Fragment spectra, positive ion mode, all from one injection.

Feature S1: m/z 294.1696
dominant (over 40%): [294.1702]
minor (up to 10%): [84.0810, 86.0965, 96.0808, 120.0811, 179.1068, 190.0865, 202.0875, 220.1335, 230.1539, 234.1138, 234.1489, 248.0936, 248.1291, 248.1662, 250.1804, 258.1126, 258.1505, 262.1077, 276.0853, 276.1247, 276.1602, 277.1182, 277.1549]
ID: Small ions: 120.0811 C8H10N+, 96.0808 C6H10N+, 86.0965 C5H12N+, 84.0810 C5H10N+. Possible markers: 120.0811 (phenylalanine immonium), 86.0965 (leucine or isoleucine immonium), 84.0810 (lysine or pipecolate immonium). No formula scored well. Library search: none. Retention 2.8 min.

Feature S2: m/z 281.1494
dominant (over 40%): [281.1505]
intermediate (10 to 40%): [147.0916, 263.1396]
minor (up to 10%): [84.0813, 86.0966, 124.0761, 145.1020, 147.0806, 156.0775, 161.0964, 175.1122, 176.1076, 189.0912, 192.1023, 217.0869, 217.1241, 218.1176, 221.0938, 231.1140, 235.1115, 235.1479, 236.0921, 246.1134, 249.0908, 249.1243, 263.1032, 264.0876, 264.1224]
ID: Small ions: 147.0916 C9H11N2+, 124.0761 C7H10NO+, 86.0966 C5H12N+, 84.0813 C5H10N+. Possible markers: 86.0966 (leucine or isoleucine immonium). No formula scored well. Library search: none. Retention 2.8 min.

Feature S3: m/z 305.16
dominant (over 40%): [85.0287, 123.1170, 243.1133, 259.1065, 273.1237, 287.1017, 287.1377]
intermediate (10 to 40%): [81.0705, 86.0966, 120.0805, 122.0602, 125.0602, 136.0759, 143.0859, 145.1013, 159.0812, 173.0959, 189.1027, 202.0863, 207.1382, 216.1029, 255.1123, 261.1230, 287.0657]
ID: Small ions: 136.0759 C8H10NO+, 125.0602 C7H9O2+, 123.1170 C9H15+, 122.0602 C7H8NO+, 120.0805 C8H10N+, 86.0966 C5H12N+, 85.0287 C4H5O2+, 81.0705 C6H9+. Possible markers: 136.0759 (tyrosine immonium), 86.0966 (leucine or isoleucine immonium). No formula scored well. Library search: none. Retention 2.8 min.

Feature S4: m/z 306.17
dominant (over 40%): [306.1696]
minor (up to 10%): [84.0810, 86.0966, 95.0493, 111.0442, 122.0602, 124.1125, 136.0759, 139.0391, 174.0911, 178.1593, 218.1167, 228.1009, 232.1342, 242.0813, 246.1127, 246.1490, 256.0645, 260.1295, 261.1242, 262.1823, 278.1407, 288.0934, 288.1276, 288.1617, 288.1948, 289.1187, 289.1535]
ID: Small ions: 139.0391 C7H7O3+, 136.0759 C8H10NO+, 124.1125 C8H14N+, 122.0602 C7H8NO+, 111.0442 C6H7O2+, 95.0493 C6H7O+, 86.0966 C5H12N+, 84.0810 C5H10N+. Possible markers: 136.0759 (tyrosine immonium), 86.0966 (leucine or isoleucine immonium), 84.0810 (lysine or pipecolate immonium). No formula scored well. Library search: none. Retention 2.8 min.

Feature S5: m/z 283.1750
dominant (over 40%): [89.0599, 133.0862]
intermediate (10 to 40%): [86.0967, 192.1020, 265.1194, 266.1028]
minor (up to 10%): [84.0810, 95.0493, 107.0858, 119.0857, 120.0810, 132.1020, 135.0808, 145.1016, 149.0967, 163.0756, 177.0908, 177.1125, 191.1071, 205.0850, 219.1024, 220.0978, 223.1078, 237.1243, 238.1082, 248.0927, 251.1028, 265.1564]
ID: Small ions: 149.0967 C10H13O+, 133.0862 C6H13O3+, 132.1020 C6H14NO2+, 120.0810 C8H10N+, 89.0599 C4H9O2+, 86.0967 C5H12N+, 84.0810 C5H10N+. Possible markers: 133.0862 (polyethylene glycol unit), 89.0599 (polyethylene glycol unit). No formula scored well. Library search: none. Retention 2.9 min.

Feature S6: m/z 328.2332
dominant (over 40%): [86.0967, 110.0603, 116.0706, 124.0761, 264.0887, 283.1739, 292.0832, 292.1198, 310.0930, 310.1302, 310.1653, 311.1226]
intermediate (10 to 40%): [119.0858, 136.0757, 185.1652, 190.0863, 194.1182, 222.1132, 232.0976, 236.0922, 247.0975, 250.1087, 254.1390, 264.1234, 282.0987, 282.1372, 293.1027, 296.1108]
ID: Small ions: 124.0761 C7H10NO+, 119.0858 C9H11+, 116.0706 C5H10NO2+, 110.0603 C6H8NO+, 86.0967 C5H12N+. Possible markers: 86.0967 (leucine or isoleucine immonium). No formula scored well. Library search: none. Retention 2.9 min.

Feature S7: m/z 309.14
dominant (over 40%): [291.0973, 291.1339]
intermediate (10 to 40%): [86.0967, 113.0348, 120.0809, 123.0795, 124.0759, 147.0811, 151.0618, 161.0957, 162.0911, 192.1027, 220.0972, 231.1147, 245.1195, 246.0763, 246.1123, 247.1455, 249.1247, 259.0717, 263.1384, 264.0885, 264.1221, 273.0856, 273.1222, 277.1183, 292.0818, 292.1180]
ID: Small ions: 124.0759 C7H10NO+, 120.0809 C8H10N+, 113.0348 C4H5N2O2+, 86.0967 C5H12N+. No formula scored well. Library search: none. Retention 2.9 min.

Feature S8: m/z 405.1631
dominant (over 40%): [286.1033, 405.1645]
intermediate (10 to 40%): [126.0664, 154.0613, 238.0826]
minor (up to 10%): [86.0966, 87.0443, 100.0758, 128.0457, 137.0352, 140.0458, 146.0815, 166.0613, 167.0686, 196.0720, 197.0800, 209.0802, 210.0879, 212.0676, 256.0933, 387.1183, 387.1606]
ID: Small ions: 154.0613 C6H8N3O2+, 146.0815 C6H12NO3+, 126.0664 C5H8N3O+, 100.0758 C5H10NO+. No formula scored well. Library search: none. Retention 3.0 min.

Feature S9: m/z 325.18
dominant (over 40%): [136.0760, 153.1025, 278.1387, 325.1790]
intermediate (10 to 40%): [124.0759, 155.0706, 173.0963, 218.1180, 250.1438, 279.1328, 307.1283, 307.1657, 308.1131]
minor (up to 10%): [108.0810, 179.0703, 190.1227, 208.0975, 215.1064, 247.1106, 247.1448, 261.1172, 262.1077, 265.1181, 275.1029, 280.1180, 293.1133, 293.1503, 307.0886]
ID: Small ions: 155.0706 C8H11O3+, 153.1025 C8H13N2O+, 136.0760 C8H10NO+, 124.0759 C7H10NO+, 108.0810 C7H10N+. Possible markers: 136.0760 (tyrosine immonium). No formula scored well. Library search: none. Retention 3.0 min.

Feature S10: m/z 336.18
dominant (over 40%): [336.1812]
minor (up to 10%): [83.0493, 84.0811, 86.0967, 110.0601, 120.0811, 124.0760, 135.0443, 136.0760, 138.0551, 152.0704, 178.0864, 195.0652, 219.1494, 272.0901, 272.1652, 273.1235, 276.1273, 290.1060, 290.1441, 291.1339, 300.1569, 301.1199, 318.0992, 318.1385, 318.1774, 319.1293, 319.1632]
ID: Small ions: 138.0551 C7H8NO2+, 136.0760 C8H10NO+, 124.0760 C7H10NO+, 120.0811 C8H10N+, 110.0601 C6H8NO+, 86.0967 C5H12N+, 84.0811 C5H10N+, 83.0493 C5H7O+. Possible markers: 120.0811 (phenylalanine immonium), 86.0967 (leucine or isoleucine immonium). No formula scored well. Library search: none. Retention 3.0 min.

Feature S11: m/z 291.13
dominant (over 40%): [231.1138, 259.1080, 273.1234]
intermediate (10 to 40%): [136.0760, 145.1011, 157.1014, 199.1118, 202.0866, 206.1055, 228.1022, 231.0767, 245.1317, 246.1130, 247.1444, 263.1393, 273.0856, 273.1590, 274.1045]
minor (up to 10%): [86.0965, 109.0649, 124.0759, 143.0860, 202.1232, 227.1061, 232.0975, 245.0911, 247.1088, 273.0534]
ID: Small ions: 136.0760 C8H10NO+, 124.0759 C7H10NO+, 109.0649 C7H9O+, 86.0965 C5H12N+. No formula scored well. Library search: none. Retention 3.0 min.

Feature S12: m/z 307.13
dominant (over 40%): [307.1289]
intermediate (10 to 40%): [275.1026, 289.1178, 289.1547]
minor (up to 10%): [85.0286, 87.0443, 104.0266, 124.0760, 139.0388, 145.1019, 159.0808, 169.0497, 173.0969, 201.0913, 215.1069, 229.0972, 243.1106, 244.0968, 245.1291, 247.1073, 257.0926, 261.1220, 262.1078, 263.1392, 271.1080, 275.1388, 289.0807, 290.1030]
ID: Small ions: 124.0760 C7H10NO+, 87.0443 C4H7O2+, 85.0286 C4H5O2+. No formula scored well. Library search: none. Retention 3.0 min.

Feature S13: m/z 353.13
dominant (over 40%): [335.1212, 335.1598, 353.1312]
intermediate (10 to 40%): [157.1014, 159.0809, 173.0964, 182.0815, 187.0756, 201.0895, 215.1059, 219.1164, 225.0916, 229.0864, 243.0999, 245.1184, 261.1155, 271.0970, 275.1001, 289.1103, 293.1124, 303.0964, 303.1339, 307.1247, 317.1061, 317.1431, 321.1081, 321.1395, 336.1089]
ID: Likely calcium adduct ion: CaC16H26N2O2Cl+. Retention 3.1 min.

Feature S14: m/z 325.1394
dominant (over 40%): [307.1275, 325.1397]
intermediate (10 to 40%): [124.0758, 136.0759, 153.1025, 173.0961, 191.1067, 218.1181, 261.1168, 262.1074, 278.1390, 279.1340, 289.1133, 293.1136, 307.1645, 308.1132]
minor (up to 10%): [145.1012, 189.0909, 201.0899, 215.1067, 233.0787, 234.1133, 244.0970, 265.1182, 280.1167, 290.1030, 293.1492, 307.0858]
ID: Small ions: 153.1025 C8H13N2O+, 136.0759 C8H10NO+, 124.0758 C7H10NO+. Possible markers: 136.0759 (tyrosine immonium). No formula scored well. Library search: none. Retention 3.1 min.

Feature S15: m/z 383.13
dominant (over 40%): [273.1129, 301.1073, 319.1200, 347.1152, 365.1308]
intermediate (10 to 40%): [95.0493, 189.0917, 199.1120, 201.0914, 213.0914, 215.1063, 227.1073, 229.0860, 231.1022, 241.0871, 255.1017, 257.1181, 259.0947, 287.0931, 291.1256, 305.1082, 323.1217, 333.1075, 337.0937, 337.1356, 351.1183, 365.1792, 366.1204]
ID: Likely calcium adduct ion: CaC18H28O4Cl+. Retention 3.2 min.

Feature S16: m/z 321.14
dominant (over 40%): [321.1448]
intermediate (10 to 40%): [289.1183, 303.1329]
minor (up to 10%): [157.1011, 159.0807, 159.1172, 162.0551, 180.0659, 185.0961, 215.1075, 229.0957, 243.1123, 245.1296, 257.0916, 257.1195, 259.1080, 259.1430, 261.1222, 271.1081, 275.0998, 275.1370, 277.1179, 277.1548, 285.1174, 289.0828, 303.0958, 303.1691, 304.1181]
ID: Likely calcium adduct ion: CaC11H27N3O3S+. Retention 3.2 min.

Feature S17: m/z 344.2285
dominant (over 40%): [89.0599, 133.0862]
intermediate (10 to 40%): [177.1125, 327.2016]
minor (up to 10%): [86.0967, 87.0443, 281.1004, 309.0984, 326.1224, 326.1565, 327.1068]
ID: Small ions: 133.0862 C6H13O3+, 89.0599 C4H9O2+. Possible markers: 133.0862 (polyethylene glycol unit), 89.0599 (polyethylene glycol unit). No formula scored well. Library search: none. Retention 3.2 min.

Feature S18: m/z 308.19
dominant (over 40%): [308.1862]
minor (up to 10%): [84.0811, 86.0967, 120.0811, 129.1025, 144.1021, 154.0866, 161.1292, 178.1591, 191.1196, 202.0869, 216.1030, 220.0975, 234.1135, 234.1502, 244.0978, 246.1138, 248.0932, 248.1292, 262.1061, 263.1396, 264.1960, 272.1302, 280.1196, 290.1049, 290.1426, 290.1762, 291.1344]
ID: Small ions: 144.1021 C7H14NO2+, 120.0811 C8H10N+, 86.0967 C5H12N+, 84.0811 C5H10N+. Possible markers: 120.0811 (phenylalanine immonium), 86.0967 (leucine or isoleucine immonium), 84.0811 (lysine or pipecolate immonium). No formula scored well. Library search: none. Retention 3.2 min.

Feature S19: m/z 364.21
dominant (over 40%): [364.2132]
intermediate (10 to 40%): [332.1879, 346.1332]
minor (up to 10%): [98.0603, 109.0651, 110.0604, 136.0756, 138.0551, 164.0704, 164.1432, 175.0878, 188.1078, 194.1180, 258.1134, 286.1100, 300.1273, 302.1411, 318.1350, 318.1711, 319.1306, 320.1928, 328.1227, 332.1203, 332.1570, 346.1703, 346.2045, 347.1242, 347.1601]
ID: Small ions: 164.1432 C11H18N+, 138.0551 C7H8NO2+, 110.0604 C6H8NO+, 109.0651 C7H9O+, 98.0603 C5H8NO+. No formula scored well. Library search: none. Retention 3.3 min.

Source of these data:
Source given for the study: environmental samples
Acquired on: Q Exactive
Study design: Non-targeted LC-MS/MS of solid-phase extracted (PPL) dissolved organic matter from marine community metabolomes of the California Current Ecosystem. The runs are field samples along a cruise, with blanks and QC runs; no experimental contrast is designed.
Latitude and longitude as deposited: 34.85 N, 121.42 W
Method: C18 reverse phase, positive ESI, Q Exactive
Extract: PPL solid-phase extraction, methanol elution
Material: seawater dissolved organic matter
Dataset: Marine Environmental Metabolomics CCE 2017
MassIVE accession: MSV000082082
